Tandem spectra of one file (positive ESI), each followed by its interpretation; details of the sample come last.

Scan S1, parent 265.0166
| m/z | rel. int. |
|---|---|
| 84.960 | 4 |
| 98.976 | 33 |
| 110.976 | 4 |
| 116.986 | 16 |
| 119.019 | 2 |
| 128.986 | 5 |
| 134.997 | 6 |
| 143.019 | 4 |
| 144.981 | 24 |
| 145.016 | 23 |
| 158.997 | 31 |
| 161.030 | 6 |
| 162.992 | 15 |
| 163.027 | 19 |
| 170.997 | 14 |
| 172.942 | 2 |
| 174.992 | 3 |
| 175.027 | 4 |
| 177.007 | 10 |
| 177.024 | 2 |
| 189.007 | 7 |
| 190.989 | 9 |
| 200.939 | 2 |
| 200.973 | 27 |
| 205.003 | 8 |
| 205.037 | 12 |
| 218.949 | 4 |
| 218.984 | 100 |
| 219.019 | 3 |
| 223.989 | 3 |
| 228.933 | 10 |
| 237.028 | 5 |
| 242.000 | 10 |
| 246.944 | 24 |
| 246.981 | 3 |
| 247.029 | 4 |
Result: Reads as calcium adduct ion (CaC6H13N2O5S+). Observed at 24 s.

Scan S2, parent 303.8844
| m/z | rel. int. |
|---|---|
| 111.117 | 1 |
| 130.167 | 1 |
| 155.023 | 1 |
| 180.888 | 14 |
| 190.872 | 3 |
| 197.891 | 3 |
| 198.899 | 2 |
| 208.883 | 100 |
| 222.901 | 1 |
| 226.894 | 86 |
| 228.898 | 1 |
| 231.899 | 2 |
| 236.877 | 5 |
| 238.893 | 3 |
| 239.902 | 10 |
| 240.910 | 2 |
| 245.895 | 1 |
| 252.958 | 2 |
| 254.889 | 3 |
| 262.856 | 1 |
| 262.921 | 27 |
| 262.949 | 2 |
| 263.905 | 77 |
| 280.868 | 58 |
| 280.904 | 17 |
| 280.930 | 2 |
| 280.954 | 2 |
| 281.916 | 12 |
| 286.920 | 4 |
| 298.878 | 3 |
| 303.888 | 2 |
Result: Likely inorganic or metal-containing ion. Observed at 20 s.

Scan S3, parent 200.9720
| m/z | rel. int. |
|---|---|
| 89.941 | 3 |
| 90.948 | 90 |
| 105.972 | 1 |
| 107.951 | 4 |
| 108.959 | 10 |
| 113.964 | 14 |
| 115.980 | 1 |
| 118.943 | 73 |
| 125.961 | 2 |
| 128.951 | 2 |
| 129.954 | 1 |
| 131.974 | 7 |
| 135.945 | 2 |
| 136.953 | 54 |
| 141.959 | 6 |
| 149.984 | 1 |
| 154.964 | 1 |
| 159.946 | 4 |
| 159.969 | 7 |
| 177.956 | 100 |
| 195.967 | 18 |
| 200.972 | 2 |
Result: Likely inorganic or metal-containing ion. Observed at 19 s.

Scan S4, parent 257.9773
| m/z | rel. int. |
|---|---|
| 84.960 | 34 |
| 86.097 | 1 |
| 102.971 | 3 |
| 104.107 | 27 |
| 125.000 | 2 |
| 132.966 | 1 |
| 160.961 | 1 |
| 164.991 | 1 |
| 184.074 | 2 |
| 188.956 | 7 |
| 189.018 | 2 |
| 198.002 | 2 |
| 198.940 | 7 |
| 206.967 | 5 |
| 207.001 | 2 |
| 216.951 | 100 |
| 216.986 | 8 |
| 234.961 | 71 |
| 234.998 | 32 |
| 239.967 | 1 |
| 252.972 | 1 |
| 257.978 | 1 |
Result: Likely inorganic or metal-containing ion. Observed at 23 s.

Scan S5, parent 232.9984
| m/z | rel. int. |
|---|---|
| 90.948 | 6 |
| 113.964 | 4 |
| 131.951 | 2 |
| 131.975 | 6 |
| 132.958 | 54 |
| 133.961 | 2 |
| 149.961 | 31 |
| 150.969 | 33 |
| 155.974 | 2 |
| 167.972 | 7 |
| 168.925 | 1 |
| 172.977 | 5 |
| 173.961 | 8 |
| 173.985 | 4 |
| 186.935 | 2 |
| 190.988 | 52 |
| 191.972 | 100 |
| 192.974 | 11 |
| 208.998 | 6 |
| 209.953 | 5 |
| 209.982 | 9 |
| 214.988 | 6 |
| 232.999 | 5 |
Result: Likely inorganic or metal-containing ion. Observed at 20 s.

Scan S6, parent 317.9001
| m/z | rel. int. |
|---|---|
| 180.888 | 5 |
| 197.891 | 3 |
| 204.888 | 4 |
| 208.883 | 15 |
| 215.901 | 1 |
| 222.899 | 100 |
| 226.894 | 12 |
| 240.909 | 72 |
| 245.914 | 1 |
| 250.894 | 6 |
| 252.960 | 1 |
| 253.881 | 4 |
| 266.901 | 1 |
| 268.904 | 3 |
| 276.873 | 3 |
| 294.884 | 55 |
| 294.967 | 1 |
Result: Likely inorganic or metal-containing ion. Observed at 18 s.

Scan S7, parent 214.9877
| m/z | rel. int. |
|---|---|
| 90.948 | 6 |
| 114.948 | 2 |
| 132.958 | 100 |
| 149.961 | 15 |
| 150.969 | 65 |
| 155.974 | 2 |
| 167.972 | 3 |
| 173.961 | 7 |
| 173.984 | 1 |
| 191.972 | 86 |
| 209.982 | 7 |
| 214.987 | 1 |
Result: Likely inorganic or metal-containing ion. Observed at 19 s.

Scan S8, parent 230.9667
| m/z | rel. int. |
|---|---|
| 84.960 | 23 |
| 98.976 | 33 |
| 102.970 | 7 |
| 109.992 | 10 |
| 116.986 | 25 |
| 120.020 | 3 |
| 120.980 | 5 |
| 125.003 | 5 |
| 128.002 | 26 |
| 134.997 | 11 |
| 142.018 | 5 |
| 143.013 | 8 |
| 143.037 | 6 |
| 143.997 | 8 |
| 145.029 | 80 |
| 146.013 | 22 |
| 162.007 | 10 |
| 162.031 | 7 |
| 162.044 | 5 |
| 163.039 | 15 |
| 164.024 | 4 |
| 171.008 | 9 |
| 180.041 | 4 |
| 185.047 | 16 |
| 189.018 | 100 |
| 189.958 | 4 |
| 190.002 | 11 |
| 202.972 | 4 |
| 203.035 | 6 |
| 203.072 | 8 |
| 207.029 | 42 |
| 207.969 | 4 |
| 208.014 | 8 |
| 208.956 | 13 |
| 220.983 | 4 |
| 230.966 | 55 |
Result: Likely inorganic or metal-containing ion. A better scan would help confirm this. Observed at 23 s.

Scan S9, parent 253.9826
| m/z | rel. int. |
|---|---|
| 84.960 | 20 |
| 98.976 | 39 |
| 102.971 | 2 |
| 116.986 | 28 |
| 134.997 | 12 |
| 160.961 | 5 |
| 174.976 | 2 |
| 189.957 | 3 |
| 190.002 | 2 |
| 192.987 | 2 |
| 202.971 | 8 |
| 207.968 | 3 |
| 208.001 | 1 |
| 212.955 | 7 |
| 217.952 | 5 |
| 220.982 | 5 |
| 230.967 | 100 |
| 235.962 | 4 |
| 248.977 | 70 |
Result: Likely inorganic or metal-containing ion. Observed at 23 s.

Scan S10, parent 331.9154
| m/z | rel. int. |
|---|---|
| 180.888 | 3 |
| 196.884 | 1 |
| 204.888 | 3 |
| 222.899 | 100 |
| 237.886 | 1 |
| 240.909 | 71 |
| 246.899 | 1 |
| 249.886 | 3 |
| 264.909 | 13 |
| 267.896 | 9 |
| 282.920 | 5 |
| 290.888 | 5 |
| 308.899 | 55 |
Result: Likely inorganic or metal-containing ion. Observed at 19 s.

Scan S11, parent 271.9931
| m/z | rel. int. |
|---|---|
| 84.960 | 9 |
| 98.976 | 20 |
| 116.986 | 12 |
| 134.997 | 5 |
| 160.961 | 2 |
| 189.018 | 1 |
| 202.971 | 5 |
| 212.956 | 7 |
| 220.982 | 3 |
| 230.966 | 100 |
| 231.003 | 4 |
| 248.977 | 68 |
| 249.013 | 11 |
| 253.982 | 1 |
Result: Likely inorganic or metal-containing ion. Observed at 23 s.

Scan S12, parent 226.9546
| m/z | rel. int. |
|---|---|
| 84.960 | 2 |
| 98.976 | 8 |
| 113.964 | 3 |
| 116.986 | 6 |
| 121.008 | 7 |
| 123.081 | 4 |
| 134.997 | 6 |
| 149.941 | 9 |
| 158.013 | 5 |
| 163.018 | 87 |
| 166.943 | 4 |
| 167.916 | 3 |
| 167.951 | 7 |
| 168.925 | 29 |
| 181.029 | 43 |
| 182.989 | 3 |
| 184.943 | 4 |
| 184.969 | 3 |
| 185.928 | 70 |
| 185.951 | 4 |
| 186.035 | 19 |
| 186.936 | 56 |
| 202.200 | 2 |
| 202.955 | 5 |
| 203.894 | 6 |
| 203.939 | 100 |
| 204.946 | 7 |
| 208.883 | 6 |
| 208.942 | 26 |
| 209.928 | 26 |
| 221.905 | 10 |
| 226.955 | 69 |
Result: Likely inorganic or metal-containing ion. Observed at 18 s.

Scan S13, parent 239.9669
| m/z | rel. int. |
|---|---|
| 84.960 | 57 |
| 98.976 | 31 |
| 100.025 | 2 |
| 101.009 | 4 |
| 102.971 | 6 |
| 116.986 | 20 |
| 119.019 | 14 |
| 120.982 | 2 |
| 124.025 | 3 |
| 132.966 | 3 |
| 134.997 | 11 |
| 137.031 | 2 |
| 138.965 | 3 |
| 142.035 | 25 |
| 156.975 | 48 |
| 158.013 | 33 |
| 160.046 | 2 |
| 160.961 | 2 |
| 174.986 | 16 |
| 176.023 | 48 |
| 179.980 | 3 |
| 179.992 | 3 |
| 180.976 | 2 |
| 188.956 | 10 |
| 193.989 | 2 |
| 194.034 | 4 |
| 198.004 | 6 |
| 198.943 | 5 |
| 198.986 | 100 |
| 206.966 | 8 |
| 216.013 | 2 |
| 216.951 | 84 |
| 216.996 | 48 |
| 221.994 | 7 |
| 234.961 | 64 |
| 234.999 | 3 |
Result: Likely inorganic or metal-containing ion. Observed at 23 s.

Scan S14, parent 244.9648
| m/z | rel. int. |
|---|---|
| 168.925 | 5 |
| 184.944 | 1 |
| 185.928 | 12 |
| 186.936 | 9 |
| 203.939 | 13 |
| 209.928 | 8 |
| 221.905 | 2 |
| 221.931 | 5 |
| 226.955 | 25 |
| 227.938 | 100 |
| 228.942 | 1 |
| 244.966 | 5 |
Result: Likely inorganic or metal-containing ion. Observed at 21 s.

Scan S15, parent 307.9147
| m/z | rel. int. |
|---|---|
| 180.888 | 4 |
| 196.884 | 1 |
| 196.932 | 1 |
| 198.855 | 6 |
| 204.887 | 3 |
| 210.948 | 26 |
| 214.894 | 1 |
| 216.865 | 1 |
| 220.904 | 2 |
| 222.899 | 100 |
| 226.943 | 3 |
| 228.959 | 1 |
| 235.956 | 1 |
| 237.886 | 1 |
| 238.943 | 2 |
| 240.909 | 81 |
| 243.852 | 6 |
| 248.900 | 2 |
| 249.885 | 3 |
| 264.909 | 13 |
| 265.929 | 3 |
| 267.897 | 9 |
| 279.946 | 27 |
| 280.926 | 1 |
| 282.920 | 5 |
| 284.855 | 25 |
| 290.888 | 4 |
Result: Likely inorganic or metal-containing ion. Observed at 20 s.

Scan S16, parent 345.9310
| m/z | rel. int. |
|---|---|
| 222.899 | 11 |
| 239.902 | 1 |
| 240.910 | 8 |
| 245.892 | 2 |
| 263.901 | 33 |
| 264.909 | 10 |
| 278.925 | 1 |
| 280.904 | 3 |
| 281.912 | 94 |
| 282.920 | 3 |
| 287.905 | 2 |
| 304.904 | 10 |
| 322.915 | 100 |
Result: Likely inorganic or metal-containing ion. Observed at 19 s.

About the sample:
Organism or sample type: Psychotria insularum
MS platform: Q Exactive
Preparation in this study: Samples incubated with metal mix (500 uM or 1 mM iron) and analysed by LC-MS/MS on a Q Exactive.
Material: leaf extract
Dose: 500 uM
Treatment: metal mix with iron, 500 uM
Dataset: 10142020 Fe binding compounds
Keywords: psychotria insularum, leaf extract, iron-binding, flavonol glycosides
